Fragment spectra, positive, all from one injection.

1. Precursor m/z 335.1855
[121.101,45]
[123.044,47] C7H7O2+
[161.096,26] C11H13O+
[163.112,93] C11H15O+
[195.138,66] C12H19O2+
[238.971,56]
[239.143,26] C17H19O+
[267.138,63] C18H19O2+
[285.148,43] C18H21O3+
[293.993,64]
[294.061,36]
[303.159,29] C18H23O4+
[317.175,39] C19H25O4+
[335.185,100] C19H27O5+ (precursor)
What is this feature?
Ion C19H27O5+, likely [M+H]+ of C19H26O5; structure open. Estimated probability 0.90. RT = 5.2 min.
Ranked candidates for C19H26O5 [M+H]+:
  Methyl nortricycloalternarate, COC(=O)CCC(C)C1=CCC2(C)OC3=C(CC12)C(=O)CCC3O: 0.17
  COC(=O)CCC(C)C1=CCC2(C)OC3=C(CC12)C(=O)C(O)CC3 (in silico): 0.03
  not listed: 0.80

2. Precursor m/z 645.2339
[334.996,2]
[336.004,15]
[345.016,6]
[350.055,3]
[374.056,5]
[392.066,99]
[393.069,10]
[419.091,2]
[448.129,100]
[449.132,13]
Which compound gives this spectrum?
Tentative composition C33H39O13+. The selected precursor is its M+2 isotope peak. RT = 5.2 min

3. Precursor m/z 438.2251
[69.070,1]
[71.086,5] C5H11+
[81.070,1] C6H9+
[95.086,1]
[121.101,1]
[123.117,1]
[189.091,1]
[210.037,4] C7H9NNaO5+
[269.188,1]
[393.187,1]
[394.199,25] C22H29NNaO4+
[395.202,4]
[421.277,2]
[438.224,100] C24H33NNaO5+ (precursor)
Annotation?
Ion C24H33NNaO5+, likely [M+Na]+ of C24H33NO5; structure open. Estimated probability 0.89. RT = 5.2 min

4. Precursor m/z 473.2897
[69.070,26] C5H9+
[71.086,40] C5H11+
[81.070,25] C6H9+
[85.065,26] C5H9O+
[95.086,31] C7H11+
[165.127,34] C11H17O+
[227.107,28] C15H15O2+
[229.123,33] C15H17O2+
[245.117,60] C15H17O3+
[247.133,44] C15H19O3+
[432.118,25]
[437.271,51]
[455.281,61]
[473.292,100] C28H41O6+ (precursor)
Identity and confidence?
The ion is C28H41O6+. Estimated probability 0.97. RT = 5.3 min.
Ranked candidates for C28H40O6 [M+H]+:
  CC(C)C(C)C(O)C1OC2CC3(O)C4=C(C(=O)C(O)C3(C)C2C1C)C1(C)CCC(=O)C=C1CC4: 0.16
  not listed: 0.84

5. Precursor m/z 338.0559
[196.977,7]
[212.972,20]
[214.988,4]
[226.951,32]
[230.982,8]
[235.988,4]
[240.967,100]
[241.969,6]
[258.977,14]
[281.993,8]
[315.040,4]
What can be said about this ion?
Reads as inorganic or metal-containing ion. Estimated probability 0.80. RT = 5.3 min

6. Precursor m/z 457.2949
[69.070,47] C5H9+
[71.086,78] C5H11+
[81.070,84] C6H9+
[83.086,52] C6H11+
[95.086,65] C7H11+
[107.086,41] C8H11+
[109.101,42] C8H13+
[123.117,81] C9H15+
[142.048,68]
[189.091,48] C12H13O2+
[278.050,40]
[421.279,41]
[439.289,69]
[457.294,100] C28H41O5+ (precursor)
Identity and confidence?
Tentative composition C28H41O5+. Estimated probability 0.75. RT = 5.3 min

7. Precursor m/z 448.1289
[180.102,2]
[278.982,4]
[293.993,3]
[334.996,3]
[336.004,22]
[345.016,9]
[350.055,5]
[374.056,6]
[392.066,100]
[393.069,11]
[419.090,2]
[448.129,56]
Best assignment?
Reads as metal adduct ion. Estimated probability 0.50. RT = 5.3 min

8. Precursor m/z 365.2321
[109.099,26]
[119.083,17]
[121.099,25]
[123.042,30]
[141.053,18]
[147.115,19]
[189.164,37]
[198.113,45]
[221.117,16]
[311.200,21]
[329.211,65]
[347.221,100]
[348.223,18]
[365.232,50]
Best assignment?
The ion is C21H33O5+. A better scan would help confirm this. RT = 5.3 min

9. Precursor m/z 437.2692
[71.086,100] C5H11+
[99.080,9] C6H11O+
[123.117,9] C9H15+
[223.112,13] C16H15O+
[247.133,9] C15H19O3+
[273.185,20] C18H25O2+
[279.138,9] C19H19O2+
[283.170,10] C19H23O2+
[305.153,24] C21H21O2+
[321.185,21] C22H25O2+
[363.232,11] C25H31O2+
[394.199,63]
[419.258,21] C28H35O3+
[437.269,40] C28H37O4+ (precursor)
Best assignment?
Tentative composition C28H37O4+. Estimated probability 0.61. RT = 5.4 min

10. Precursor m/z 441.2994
[71.049,21] C4H7O+
[71.086,33] C5H11+
[81.070,30] C6H9+
[95.086,26] C7H11+
[97.065,20] C6H9O+
[99.044,100] C5H7O2+
[107.086,25] C8H11+
[123.117,20] C9H15+
[137.133,52] C10H17+
[169.123,21] C10H17O2+
[173.096,64] C12H13O+
[257.154,26] C17H21O2+
[279.127,22]
[423.298,37]
What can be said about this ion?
Ion C28H41O4+, likely [M+H]+ of C28H40O4; structure open. Estimated probability 0.80. RT = 5.4 min

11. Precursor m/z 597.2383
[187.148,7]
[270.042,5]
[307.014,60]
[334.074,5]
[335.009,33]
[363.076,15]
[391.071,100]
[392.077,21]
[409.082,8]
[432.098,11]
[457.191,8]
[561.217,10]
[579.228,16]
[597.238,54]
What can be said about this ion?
Precursor loses H2O to 579.228, 2 H2O to 561.217. Formula candidates: C30H37N4O7S+ (100% of fragment height). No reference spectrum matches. RT = 5.4 min

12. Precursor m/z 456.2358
[71.086,13] C5H11+
[81.070,3] C6H9+
[95.086,3] C7H11+
[142.048,10] C4H9NNaO3+
[165.127,3] C11H17O+
[189.091,3] C12H13O2+
[210.037,4] C7H9NNaO5+
[253.122,2] C17H17O2+
[311.199,8] C19H28NaO2+
[394.239,3]
[412.209,3] C22H31NNaO5+
[437.268,2]
[438.224,9] C24H33NNaO5+
[456.235,100] C24H35NNaO6+ (precursor)
Annotation?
Ion C24H35NNaO6+, likely [M+Na]+ of C24H35NO6; structure open. Estimated probability 0.88. RT = 5.5 min

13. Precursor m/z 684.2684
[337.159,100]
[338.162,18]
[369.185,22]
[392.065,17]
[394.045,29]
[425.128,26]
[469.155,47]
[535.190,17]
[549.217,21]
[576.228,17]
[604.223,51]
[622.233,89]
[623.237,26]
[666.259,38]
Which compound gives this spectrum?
Precursor loses H2O to 666.259. Formula candidates: C39H39N3NaO7+ (95% of fragment height). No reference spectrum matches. RT = 5.5 min

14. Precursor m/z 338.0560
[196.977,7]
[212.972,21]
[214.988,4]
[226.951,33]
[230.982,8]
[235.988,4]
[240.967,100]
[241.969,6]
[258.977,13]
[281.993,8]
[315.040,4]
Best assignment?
Reads as inorganic or metal-containing ion. Estimated probability 0.80. RT = 5.5 min

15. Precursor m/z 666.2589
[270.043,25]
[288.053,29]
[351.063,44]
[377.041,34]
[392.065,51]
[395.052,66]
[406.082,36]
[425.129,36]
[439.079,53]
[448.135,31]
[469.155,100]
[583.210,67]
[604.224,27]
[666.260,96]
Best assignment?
No formula scored well. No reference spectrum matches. RT = 5.5 min

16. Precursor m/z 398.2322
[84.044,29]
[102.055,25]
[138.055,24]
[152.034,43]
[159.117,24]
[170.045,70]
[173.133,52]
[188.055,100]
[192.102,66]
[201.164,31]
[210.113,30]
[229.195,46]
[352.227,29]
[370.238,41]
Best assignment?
Precursor loses CO to 370.238, CH2O2 to 352.227. Low-mass fragments fit 173.133 C13H17+, 170.045 C7H8NO4+, 159.117 C12H15+, 138.055 C7H8NO2+, 102.055 C4H8NO2+, 84.044 C4H6NO+. Often a marker: 84.044 (glutamate or glutamine fragment); isomers are possible. No formula scored well. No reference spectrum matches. RT = 5.5 min

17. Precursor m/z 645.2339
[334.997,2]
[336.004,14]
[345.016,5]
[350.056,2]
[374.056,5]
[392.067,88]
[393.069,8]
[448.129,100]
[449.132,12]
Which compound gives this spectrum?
Tentative composition C33H39O13+. The selected precursor is its M+2 isotope peak. RT = 5.5 min

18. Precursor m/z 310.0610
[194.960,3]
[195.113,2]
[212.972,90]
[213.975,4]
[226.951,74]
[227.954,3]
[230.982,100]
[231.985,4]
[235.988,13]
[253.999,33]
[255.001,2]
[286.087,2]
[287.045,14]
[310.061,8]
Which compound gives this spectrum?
Reads as inorganic or metal-containing ion. Estimated probability 0.80. RT = 5.6 min

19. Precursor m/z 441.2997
[69.070,15] C5H9+
[71.086,100] C5H11+
[81.070,37] C6H9+
[83.086,12] C6H11+
[95.086,22] C7H11+
[99.081,14] C6H11O+
[107.086,13] C8H11+
[109.101,14] C8H13+
[173.096,36] C12H13O+
[277.107,56]
[405.285,14]
[423.249,16]
[423.290,31] C28H39O3+
[441.300,60] C28H41O4+ (precursor)
Identity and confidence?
Tentative composition C28H41O4+. Estimated probability 0.76. RT = 5.6 min

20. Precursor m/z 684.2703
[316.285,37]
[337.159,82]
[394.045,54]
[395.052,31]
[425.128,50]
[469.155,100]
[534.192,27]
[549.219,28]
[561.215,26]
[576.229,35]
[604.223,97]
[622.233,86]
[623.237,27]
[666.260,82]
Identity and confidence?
Precursor loses H2O to 666.260. Formula candidates: C41H38N3O7+ (88% of fragment height). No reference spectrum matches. RT = 5.6 min

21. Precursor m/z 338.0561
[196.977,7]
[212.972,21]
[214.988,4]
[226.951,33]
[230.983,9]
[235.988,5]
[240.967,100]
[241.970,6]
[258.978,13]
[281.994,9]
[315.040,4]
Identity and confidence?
Reads as inorganic or metal-containing ion. Estimated probability 0.80. RT = 5.6 min

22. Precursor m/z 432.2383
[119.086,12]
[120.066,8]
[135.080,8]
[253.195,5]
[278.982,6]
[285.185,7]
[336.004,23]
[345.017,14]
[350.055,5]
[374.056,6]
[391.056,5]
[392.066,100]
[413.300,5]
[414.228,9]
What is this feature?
The ion is C24H34NO6+. A better scan would help confirm this. Some main peaks are unassigned, so the spectrum may be mixed. RT = 5.7 min

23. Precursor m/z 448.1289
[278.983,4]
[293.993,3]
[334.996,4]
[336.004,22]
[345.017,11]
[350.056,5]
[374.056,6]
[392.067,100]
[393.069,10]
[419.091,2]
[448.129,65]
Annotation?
Reads as metal adduct ion. Estimated probability 0.50. RT = 5.7 min

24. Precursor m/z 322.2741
[62.060,100] C2H8NO+
[67.054,6] C5H7+
[81.070,9] C6H9+
[93.070,5] C7H9+
[95.086,10] C7H11+
[107.086,5] C8H11+
[109.101,5] C8H13+
[121.101,6]
[135.117,6] C10H15+
[177.164,4]
[189.091,5]
[243.211,6] C18H27+
[261.222,8] C18H29O+
[322.274,27] C20H36NO2+ (precursor)
Identity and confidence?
Tentatively the lipid NAE 18:3 (C20H35NO2, [M+H]+). Estimated probability 0.97. RT = 5.7 min

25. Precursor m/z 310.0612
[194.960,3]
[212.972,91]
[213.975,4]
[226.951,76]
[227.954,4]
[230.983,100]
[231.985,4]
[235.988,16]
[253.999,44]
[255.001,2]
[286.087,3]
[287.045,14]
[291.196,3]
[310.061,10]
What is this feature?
Reads as inorganic or metal-containing ion. Estimated probability 0.80. RT = 5.8 min

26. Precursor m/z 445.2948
[123.080,5] C8H11O+
[203.143,6] C14H19O+
[219.174,6] C15H23O+
[313.216,22] C21H29O2+
[334.008,15]
[341.211,7] C22H29O3+
[343.021,6]
[390.071,65]
[391.263,17] C27H35O2+
[409.273,100] C27H37O3+
[410.277,17]
[427.284,30] C27H39O4+
[428.287,5]
[445.295,44] C27H41O5+ (precursor)
Which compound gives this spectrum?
Ion C27H41O5+, likely [M+H]+ of C27H40O5; structure open. Estimated probability 0.79. RT = 5.8 min

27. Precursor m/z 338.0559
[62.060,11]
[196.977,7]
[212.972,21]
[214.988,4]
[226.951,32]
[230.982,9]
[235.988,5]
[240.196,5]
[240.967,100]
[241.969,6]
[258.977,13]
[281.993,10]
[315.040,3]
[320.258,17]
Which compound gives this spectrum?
Reads as inorganic or metal-containing ion. Estimated probability 0.80. RT = 5.8 min

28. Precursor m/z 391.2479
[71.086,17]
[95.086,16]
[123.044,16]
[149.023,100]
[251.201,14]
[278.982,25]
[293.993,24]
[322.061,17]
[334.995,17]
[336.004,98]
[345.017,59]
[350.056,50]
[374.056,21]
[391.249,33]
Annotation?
The ion is C23H35O5+. A better scan would help confirm this. Some main peaks are unassigned, so the spectrum may be mixed. RT = 5.8 min

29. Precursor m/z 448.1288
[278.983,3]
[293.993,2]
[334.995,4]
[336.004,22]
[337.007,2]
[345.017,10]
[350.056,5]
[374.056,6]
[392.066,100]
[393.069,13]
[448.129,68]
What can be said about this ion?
Reads as metal adduct ion. Estimated probability 0.50. RT = 5.9 min

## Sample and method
Species: Alternaria
MS platform: Q Exactive
Sample: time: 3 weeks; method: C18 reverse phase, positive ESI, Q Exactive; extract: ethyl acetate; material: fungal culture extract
Data set: Chemical and Genetic Fungal Diversity
